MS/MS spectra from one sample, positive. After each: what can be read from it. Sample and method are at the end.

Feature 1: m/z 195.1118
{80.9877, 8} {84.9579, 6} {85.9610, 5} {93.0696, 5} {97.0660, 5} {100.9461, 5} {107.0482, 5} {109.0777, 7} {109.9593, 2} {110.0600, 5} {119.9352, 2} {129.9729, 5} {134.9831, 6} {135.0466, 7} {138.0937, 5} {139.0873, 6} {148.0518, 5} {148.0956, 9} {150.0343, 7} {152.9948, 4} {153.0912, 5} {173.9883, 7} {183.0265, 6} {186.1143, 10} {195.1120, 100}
Ion formula C8H16N2NaO2+; adduct and structure open. This ion alone may not settle the call. Retention 1.4 min.

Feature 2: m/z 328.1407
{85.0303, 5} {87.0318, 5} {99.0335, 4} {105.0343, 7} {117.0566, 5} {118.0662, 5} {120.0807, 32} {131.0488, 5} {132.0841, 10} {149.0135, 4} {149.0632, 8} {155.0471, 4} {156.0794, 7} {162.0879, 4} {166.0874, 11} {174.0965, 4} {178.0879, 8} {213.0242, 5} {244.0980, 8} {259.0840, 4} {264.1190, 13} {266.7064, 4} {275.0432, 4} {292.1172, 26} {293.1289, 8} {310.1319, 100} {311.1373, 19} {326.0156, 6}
Ion formula C15H22NO7+; adduct and structure open. Retention 1.4 min.

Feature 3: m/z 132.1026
{84.9611, 11} {86.0965, 100} [C5H12N+ (CH2O2 lost)] {87.0970, 10} {93.0370, 5} {96.0534, 5} {99.0044, 6} {102.9710, 13} {104.1057, 7} {113.9120, 6} {114.0932, 12} {115.0590, 8} {119.0734, 6} {132.1035, 50} [precursor]
Ion C6H14NO2+, likely [M+H]+ of C6H13NO2; structure open. A better scan would help confirm this. Retention 1.4 min.
Structure candidates for C6H13NO2 [M+H]+, most likely first: 0.15 Leucine, CC(C)CC(N)C(=O)O; 0.04 Isoleucine, CCC(C)C(N)C(=O)O; 0.03 N-Methylvaline, CNC(C(=O)O)C(C)C; 0.78 not listed

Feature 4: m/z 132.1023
{84.9583, 5} {86.0965, 100} [C5H12N+ (CH2O2 lost)] {87.0446, 4} {87.0989, 4} {96.9369, 6} {97.0238, 4} {99.0445, 4} {112.0283, 5} {113.0568, 3} {113.9706, 5} {114.0929, 12} {132.1019, 45} [precursor]
Ion C6H14NO2+, likely [M+H]+ of C6H13NO2; structure open. Class: Carboxylic acids and derivatives. A better scan would help confirm this. Retention 1.4 min.
Structure candidates for C6H13NO2 [M+H]+, most likely first: 0.15 Leucine, CC(C)CC(N)C(=O)O; 0.04 Isoleucine, CCC(C)C(N)C(=O)O; 0.03 N-Methylvaline, CNC(C(=O)O)C(C)C; 0.78 not listed

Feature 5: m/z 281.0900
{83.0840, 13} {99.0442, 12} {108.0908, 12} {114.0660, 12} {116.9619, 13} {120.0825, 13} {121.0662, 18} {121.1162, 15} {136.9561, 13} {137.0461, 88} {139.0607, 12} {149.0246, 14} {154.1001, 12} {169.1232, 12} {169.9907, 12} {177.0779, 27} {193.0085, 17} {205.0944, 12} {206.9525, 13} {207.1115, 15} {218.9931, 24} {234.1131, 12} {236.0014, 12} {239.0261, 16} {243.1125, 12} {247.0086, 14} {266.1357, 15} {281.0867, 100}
Low-mass fragments fit 114.0660 C4H8N3O+. Retention 1.5 min.

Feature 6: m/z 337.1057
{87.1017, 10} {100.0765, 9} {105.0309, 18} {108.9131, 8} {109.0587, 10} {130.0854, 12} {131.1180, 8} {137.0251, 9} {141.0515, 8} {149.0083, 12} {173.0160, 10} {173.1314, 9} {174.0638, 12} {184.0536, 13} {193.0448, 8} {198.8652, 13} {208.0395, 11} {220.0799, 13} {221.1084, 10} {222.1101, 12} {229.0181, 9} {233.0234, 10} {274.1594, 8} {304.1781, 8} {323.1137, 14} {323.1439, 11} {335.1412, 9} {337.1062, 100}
Ion formula C18H18NaO5+; adduct and structure open. This ion alone may not settle the call. Retention 1.5 min.

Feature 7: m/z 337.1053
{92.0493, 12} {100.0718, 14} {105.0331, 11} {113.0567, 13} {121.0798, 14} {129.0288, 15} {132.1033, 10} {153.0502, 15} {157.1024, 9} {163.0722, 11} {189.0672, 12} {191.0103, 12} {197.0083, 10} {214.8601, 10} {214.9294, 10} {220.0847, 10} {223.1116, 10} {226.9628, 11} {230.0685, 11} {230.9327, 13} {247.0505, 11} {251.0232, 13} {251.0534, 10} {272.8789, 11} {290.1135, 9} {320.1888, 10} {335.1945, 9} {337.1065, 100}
Best ion formula, uncertain: C18H18NaO5+. This ion alone may not settle the call. Retention 1.5 min.

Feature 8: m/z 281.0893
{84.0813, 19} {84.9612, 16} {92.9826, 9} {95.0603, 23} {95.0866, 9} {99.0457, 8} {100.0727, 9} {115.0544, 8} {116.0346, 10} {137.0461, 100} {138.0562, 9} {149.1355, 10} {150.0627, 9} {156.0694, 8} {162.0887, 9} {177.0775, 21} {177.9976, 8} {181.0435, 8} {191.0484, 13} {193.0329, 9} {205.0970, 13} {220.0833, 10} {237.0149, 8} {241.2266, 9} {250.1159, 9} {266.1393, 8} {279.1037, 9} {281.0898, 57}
Candidate ion formulas, none certain: C11H13N4O5+, score 0.55. The first would be C11H12N4O5 as [M+H]+. If C11H13N4O5+: main product ions: 177.0775 C8H9N4O+, 138.0562 C7H8NO2+, 137.0461 C5H5N4O+, 116.0346 C4H6NO3+, 115.0544 C9H7+, 95.0866 C7H11+, 95.0603 C5H7N2+, 92.9826 CHO5+, 84.0813 C5H10N+. Retention 1.5 min.

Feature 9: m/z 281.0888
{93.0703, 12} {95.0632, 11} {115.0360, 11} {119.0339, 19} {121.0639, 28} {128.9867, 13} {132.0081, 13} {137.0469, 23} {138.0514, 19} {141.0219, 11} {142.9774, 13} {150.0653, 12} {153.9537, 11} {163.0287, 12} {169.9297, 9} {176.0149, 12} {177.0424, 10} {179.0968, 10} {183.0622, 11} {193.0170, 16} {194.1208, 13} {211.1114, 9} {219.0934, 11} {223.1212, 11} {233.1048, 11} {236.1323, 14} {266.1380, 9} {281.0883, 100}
Low-mass fragments fit 93.0703 C7H9+. Retention 1.5 min.

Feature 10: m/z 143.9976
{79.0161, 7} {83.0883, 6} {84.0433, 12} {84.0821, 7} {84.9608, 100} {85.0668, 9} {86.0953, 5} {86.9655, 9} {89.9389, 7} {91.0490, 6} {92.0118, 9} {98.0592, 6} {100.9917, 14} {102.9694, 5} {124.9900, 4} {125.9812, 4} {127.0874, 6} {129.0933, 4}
Precursor loses HNCO to 100.9917. Retention 1.5 min.

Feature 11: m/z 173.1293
{84.9602, 20} {99.0453, 4} {100.9927, 7} {103.1041, 4} {109.1030, 6} {113.0225, 3} {114.0926, 99} [C6H12NO+ (C2H5NO lost)] {115.0358, 4} {115.0951, 5} {128.9858, 5} {131.1191, 90} [C6H15N2O+ (C2H2O lost)] {132.1208, 14} {135.0524, 4} {149.9471, 3} {155.1173, 5} {156.1203, 5} {173.1301, 100} [precursor]
Ion C8H17N2O2+, likely [M+H]+ of C8H16N2O2; structure open. A better scan would help confirm this. Retention 1.5 min.

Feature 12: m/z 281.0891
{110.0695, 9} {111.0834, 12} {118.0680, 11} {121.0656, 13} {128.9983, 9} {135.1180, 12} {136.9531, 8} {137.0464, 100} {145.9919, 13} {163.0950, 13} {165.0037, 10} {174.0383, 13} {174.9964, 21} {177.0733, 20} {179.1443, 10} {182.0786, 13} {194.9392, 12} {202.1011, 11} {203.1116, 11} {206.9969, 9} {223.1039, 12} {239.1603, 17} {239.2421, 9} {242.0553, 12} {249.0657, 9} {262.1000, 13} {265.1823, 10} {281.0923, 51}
Low-mass fragments fit 121.0656 C8H9O+. Retention 1.6 min.

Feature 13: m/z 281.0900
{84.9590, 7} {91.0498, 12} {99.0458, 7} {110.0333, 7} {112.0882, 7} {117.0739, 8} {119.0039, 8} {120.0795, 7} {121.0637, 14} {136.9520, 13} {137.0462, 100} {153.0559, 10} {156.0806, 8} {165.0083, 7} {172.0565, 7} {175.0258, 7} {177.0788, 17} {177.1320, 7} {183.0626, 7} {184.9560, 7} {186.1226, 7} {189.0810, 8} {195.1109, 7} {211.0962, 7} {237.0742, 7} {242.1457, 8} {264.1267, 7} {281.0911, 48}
Low-mass fragments fit 156.0806 C11H10N+, 153.0559 C8H9O3+. Retention 1.6 min.

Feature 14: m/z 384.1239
{87.0264, 21} [C4H7S+] {107.0508, 54} {114.0374, 28} [C5H8NS+] {117.0964, 15} {123.0631, 18} {126.0421, 19} [C5H6N2O2+•] {131.0486, 22} [C7H5N3+•] {149.1005, 13} [C7H17OS+] {150.9831, 17} {160.0408, 56} [C9H6NO2+] {161.0719, 13} [C9H9N2O+] {163.0871, 29} [C9H11N2O+] {174.0685, 17} [C11H10O2+•] {180.0672, 13} {185.0833, 17} [C12H11NO+•] {189.0232, 12} [C7H9O4S+ (C9H13N3O2 lost)] {189.0696, 100} {190.0735, 18} {191.0678, 16} [C6H11N2O5+ (C10H11NOS lost)] {229.0630, 25} {243.1134, 29} [C14H15N2O2+ (C2H7NO4S lost)] {258.0667, 15} [C10H14N2O4S+•] {275.0827, 14} [C11H17NO5S+•] {277.0969, 12} [C14H15NO5+•] {295.1143, 14} {323.1134, 76} [C14H17N3O6+•] {349.0844, 19} {367.0937, 38}
Best ion formula, uncertain: C16H22N3O6S+. A better scan would help confirm this. Retention 1.6 min.

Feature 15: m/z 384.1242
{100.0378, 7} {107.0491, 12} [C7H7O+] {114.0364, 8} {114.0930, 7} {116.9607, 7} {122.0597, 7} [C7H8NO+] {127.0768, 8} {128.0534, 9} [C6H10NS+] {143.0620, 10} {160.0452, 34} {162.0570, 7} {167.0522, 7} [C9H11OS+] {174.0611, 7} {180.0699, 8} [C6H14NO3S+] {185.0542, 7} {189.0694, 83} [C7H13N2O2S+ (C9H9NO4 lost)] {190.0774, 7} {191.0632, 7} {191.0853, 21} {217.0577, 10} {218.0500, 7} [C8H12NO4S+ (C8H10N2O2 lost)] {229.0682, 27} [C14H13OS+ (C2H9N3O5 lost)] {273.0543, 15} [C10H13N2O5S+ (C6H9NO lost)] {277.1057, 11} [C13H15N3O4+•] {323.1072, 100} [C15H19N2O4S+ (CH3NO2 lost)] {324.1141, 15} [C15H20N2O4S+•] {349.0834, 18} {367.0988, 29} [C16H19N2O6S+ (NH3 lost)]
Best ion formula, uncertain: C16H22N3O6S+. Retention 1.6 min.

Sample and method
Sample origin: Homo sapiens
MS platform: maXis
Study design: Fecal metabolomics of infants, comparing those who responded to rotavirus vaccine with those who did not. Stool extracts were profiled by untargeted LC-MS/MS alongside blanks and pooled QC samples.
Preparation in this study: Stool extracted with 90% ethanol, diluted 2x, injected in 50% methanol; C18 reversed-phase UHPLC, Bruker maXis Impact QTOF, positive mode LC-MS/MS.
Extract: 90% ethanol
Cesarean delivery: No
Material: stool
Treatment: antibiotic use: <1 week
Clinical group: rotavirus vaccine non-responder
Study: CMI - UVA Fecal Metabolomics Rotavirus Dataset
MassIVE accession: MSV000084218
